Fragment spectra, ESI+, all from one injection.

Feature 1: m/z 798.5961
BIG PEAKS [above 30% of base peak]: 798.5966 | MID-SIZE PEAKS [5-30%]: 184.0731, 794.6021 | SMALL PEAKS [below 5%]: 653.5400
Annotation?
Tentative composition C45H85NO8P+. Eluted at 6.9 min.
Peak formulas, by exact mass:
  184.0731 = C5H15NO4P+
  798.5966 = precursor

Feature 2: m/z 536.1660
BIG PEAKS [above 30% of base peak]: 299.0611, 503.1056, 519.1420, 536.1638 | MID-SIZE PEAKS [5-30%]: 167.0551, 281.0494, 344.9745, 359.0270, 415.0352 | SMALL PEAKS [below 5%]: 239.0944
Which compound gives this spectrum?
Likely siloxane background ion. (p = 0.95). Eluted at 7.0 min.

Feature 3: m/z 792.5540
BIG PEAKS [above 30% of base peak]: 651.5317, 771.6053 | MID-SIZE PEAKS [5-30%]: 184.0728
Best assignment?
Tentative composition C45H79NO8P+. Eluted at 7.0 min.

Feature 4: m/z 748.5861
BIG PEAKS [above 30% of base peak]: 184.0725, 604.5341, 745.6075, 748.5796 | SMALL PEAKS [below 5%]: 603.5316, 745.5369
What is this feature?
Composition C41H83NO8P+; not identified further. Eluted at 7.0 min.

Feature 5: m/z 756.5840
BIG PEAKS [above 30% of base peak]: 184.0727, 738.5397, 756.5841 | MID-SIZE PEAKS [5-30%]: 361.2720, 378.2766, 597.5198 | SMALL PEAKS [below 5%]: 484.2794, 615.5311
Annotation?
Tentative composition C43H83NO7P+. A better scan would help confirm this. (p = 0.59). Eluted at 7.1 min.
Peak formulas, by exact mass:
  184.0727 = C5H15NO4P+
  361.2720 = C23H37O3+
  597.5198 = C40H69O3+
  756.5841 = precursor

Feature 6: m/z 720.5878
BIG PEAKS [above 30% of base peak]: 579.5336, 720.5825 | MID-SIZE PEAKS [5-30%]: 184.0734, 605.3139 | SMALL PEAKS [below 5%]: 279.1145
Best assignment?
Candidate ion formulas, none certain: C40H83NO7P+ 0.69. If right, neutral C40H82NO7P, [M+H]+. Assuming C40H83NO7P+: fragment formulas: 579.5336 C37H71O4+, 184.0734 C5H15NO4P+. Eluted at 7.3 min.

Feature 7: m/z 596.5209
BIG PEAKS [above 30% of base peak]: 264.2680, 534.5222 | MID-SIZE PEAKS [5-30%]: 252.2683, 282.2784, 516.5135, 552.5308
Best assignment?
Tentatively CCCCCCCCCCCCCC=CC(O)C(CO)NC(=O)CCCCCCCCCCCCCCCOC(C)=O or a related isomer (C36H69NO5, [M+H]+). (p = 0.52). Eluted at 7.3 min.
Peak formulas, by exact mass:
  252.2683 = C17H34N+
  264.2680 = C18H34N+
  282.2784 = C18H36NO+
  516.5135 = C35H66NO+
  534.5222 = C35H68NO2+

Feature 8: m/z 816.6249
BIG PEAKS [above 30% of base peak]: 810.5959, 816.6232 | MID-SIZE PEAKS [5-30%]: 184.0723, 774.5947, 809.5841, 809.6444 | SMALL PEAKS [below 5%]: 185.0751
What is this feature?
Tentative composition C47H88NNaO6P+. This ion alone may not settle the call. Much of the strong signal is not assigned to this ion. Eluted at 7.3 min.

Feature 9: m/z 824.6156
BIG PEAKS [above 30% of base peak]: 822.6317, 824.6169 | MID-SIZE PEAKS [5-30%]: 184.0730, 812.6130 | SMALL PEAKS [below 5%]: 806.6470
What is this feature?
Composition C47H87NO8P+; not identified further. Eluted at 7.4 min.

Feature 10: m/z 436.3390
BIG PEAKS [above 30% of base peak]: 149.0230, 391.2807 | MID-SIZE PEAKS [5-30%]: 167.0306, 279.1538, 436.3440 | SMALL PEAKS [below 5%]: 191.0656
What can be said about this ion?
Likely formula C26H42O4 ([M+NH4]+, ion C26H46NO4+). A better scan would help confirm this. (p = 0.87). Eluted at 7.4 min.
Peak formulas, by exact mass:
  149.0230 = C8H5O3+
  436.3440 = precursor

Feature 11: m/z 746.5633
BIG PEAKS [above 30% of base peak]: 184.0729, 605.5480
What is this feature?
Tentative composition C41H81NO8P+. (p = 0.81). Eluted at 7.5 min.
Peak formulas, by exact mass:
  184.0729 = C5H15NO4P+
  605.5480 = C39H73O4+

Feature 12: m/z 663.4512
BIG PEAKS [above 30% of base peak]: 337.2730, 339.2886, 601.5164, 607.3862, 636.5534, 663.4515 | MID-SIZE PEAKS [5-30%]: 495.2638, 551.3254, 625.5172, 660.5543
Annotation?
Likely formula C42H63O4P ([M+H]+, ion C42H64O4P+). Eluted at 7.7 min.

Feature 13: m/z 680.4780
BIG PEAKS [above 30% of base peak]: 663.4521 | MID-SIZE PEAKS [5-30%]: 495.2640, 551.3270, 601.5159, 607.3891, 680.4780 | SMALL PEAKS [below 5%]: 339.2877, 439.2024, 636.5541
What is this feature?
Likely Tris(2,4-di-tert-butylphenyl)phosphate, CC(C)(C)c1ccc(OP(=O)(Oc2ccc(C(C)(C)C)cc2C(C)(C)C)Oc2ccc(C(C)(C)C)cc2C(C)(C)C)c(C(C)(C)C)c1 (C42H63O4P, [M+NH4]+). Likely class: Organic phosphoric acids and derivatives. (p = 0.72). Eluted at 7.7 min.
Peak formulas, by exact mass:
  495.2640 = C30H40O4P+
  551.3270 = C34H48O4P+
  607.3891 = C38H56O4P+
  663.4521 = C42H64O4P+
  680.4780 = precursor
Candidates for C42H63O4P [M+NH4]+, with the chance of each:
  Tris(2,4-di-tert-butylphenyl)phosphate, CC(C)(C)c1ccc(OP(=O)(Oc2ccc(C(C)(C)C)cc2C(C)(C)C)Oc2ccc(C(C)(C)C)cc2C(C)(C)C)c(C(C)(C)C)c1, p=0.72
  tris(3,5-ditert-butylphenyl) phosphate, CC(C)(C)c1cc(OP(=O)(Oc2cc(C(C)(C)C)cc(C(C)(C)C)c2)Oc2cc(C(C)(C)C)cc(C(C)(C)C)c2)cc(C(C)(C)C)c1, p=0.04
  none of these, p=0.24

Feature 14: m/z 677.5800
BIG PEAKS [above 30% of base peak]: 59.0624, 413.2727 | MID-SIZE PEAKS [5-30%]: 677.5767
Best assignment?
Tentative composition C41H77N2O5+. This ion alone may not settle the call. Much of the strong signal is not assigned to this ion. Eluted at 7.7 min.

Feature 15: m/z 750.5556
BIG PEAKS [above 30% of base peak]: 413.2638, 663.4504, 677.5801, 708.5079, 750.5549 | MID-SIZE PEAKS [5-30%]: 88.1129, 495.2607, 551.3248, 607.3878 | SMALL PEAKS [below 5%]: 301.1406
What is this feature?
Neutral losses: C3H6 to 708.5079. Low-mass fragments fit 88.1129 C5H14N+. Eluted at 7.7 min.

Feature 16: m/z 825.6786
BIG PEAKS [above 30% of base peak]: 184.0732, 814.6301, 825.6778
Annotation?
Tentative composition C48H94N2O6P+. A better scan would help confirm this. Much of the strong signal is not assigned to this ion. Eluted at 7.8 min.

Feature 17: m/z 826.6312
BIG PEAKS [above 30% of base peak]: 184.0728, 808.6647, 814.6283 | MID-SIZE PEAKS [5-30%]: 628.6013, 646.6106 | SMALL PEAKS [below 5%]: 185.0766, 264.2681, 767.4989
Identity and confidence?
Tentative composition C47H89NO8P+. A better scan would help confirm this. (p = 0.74). Eluted at 7.8 min.
Peak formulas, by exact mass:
  184.0728 = C5H15NO4P+
  264.2681 = C18H34N+
  628.6013 = C42H78NO2+
  646.6106 = C42H80NO3+

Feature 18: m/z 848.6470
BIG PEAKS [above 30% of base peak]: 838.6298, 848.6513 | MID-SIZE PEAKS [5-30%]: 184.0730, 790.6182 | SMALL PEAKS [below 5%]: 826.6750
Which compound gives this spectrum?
Tentative composition C50H91NO7P+. A better scan would help confirm this. Eluted at 7.8 min.

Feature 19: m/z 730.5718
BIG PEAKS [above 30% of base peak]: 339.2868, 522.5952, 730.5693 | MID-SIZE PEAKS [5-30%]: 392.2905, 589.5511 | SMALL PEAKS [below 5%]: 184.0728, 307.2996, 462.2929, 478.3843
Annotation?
A weak lead: PE O-36:2, C41H80NO7P, [M+H]+. (p = 0.51). Eluted at 7.9 min.
Peak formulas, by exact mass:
  184.0728 = C5H15NO4P+
  339.2868 = C21H39O3+
  392.2905 = C20H43NO4P+
  522.5952 = C36H76N+
  589.5511 = C39H73O3+
  730.5693 = precursor

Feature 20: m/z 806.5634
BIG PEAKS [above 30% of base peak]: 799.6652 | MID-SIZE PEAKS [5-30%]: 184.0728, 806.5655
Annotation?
Tentative composition C44H82NNaO8P+. This ion alone may not settle the call. Much of the strong signal is not assigned to this ion. Eluted at 7.9 min.

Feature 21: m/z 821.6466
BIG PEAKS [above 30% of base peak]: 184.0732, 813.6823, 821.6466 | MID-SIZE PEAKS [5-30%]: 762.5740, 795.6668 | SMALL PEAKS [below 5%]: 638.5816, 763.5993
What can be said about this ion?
Tentative composition C46H91N2NaO6P+. Eluted at 7.9 min.

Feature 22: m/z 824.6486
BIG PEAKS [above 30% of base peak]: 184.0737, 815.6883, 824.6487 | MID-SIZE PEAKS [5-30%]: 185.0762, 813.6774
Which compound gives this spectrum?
Tentative composition C48H91NO7P+. Much of the strong signal is not assigned to this ion. Eluted at 8.1 min.

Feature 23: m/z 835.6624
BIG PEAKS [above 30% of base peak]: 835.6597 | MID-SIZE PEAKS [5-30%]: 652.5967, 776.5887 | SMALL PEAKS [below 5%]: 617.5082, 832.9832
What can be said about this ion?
Likely the lipid SM 42:2;O2 (C47H93N2O6P, [M+Na]+). (p = 0.83). Eluted at 8.1 min.
Peak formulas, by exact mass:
  776.5887 = C44H84NNaO6P+
  835.6597 = precursor

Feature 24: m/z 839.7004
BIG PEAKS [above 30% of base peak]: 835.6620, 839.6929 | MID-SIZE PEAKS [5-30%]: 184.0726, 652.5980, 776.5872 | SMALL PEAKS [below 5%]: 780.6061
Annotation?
Tentative composition C49H96N2O6P+. A better scan would help confirm this. Eluted at 8.1 min.

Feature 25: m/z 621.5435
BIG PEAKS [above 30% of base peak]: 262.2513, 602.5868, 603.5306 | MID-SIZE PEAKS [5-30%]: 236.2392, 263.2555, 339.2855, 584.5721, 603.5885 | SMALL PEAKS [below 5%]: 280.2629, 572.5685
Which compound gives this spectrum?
Tentative composition C39H73O5+. Eluted at 8.1 min.
Peak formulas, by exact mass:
  603.5306 = C39H71O4+

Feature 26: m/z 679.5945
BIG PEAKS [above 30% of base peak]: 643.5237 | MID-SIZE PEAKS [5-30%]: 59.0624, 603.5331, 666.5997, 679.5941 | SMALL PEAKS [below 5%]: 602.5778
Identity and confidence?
Likely inorganic or metal-containing ion. (p = 0.80). Eluted at 8.1 min.

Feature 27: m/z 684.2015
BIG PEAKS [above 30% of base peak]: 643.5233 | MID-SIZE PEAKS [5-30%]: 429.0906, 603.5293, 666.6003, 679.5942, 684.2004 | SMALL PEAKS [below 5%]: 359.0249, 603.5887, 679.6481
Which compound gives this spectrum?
Likely siloxane background ion. A better scan would help confirm this. (p = 0.93). Eluted at 8.1 min.

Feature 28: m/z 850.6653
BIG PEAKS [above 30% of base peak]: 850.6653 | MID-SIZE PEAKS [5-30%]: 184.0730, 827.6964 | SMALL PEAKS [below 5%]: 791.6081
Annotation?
Tentative composition C50H93NO7P+. Eluted at 8.2 min.

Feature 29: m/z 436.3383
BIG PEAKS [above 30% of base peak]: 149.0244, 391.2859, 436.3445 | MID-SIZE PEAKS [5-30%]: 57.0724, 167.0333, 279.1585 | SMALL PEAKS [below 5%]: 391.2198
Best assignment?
Composition C26H46NO4+; not identified further. A better scan would help confirm this. Eluted at 8.2 min.

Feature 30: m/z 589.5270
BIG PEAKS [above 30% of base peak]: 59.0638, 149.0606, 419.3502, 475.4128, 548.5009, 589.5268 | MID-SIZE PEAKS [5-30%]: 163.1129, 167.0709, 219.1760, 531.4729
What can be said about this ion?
Tentative composition C37H69N2O3+. This ion alone may not settle the call. (p = 0.88). Eluted at 8.2 min.
Peak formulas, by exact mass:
  167.0709 = C9H11O3+
  419.3502 = C27H47O3+
  475.4128 = C31H55O3+
  548.5009 = C35H66NO3+
  589.5268 = precursor

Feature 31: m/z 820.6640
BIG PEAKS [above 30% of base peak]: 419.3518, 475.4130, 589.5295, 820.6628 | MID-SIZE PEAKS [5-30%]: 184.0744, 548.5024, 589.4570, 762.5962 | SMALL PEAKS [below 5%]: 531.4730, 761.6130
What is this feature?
Tentative composition C47H91NNaO8+. This ion alone may not settle the call. (p = 0.79). Eluted at 8.2 min.
Peak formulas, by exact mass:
  184.0744 = C12H10NO+
  419.3518 = C27H47O3+
  531.4730 = C33H64NaO3+
  820.6628 = precursor

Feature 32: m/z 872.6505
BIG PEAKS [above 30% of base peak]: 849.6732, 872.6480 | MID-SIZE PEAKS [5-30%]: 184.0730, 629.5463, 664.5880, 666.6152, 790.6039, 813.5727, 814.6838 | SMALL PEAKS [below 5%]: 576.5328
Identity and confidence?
Tentative composition C50H92NNaO7P+. This ion alone may not settle the call. Much of the strong signal is not assigned to this ion. Eluted at 8.3 min.

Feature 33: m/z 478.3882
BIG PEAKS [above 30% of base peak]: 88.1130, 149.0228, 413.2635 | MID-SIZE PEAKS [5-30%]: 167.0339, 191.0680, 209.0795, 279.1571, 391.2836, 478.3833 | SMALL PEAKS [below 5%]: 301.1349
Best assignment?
Composition C29H52NO4+; not identified further. A better scan would help confirm this. (p = 0.91). Eluted at 8.3 min.
Peak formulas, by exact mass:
  149.0228 = C8H5O3+
  167.0339 = C8H7O4+
  209.0795 = C11H13O4+
  279.1571 = C16H23O4+
  391.2836 = C24H39O4+
  478.3833 = precursor

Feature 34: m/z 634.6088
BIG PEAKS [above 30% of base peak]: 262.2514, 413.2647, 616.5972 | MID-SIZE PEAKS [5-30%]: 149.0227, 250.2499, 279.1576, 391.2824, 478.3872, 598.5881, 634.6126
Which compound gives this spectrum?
Tentative composition C41H80NO3+. A better scan would help confirm this. Eluted at 8.3 min.

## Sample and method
Species: Homo sapiens
Material: plasma
Title: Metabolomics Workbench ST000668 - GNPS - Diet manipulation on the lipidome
